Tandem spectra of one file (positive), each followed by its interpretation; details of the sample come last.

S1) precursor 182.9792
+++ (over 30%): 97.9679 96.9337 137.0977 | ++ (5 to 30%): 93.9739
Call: Ion formula probably C3H4ClN2O5+. This scan alone may not settle the call. Some main peaks are unassigned, so the spectrum may be mixed. Observed at 0.1 min.

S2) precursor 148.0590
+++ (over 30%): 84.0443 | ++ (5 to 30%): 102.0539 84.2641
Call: Ion formula probably C5H10NO4+. This scan alone may not settle the call. (p = 0.87). Observed at 0.4 min.
Chance of each structure for C5H9NO4 [M+H]+: glutamic acid, NC(CCC(=O)O)C(=O)O, p=39%; 3-(Carboxymethylamino)propanoic acid, O=C(O)CCNCC(=O)O, p=4%; threo-beta-Methylaspartic acid, CC(C(=O)O)C(N)C(=O)O, p=4%; something else, p=53%
Fragment ions: 102.0539 C4H8NO2+; 84.0443 C4H6NO+

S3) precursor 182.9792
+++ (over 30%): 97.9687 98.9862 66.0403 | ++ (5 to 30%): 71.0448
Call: Likely inorganic or metal-containing ion. This scan alone may not settle the call. (p = 0.76). Observed at 1.1 min.

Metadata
Species: Streptomyces sp.
Mass spectrometer: 6530A Q-TOF LC/MS
Latitude and longitude as deposited: 18.06 N, 89.48 W
Data set: Mexican Actinobacterial Isolates
MassIVE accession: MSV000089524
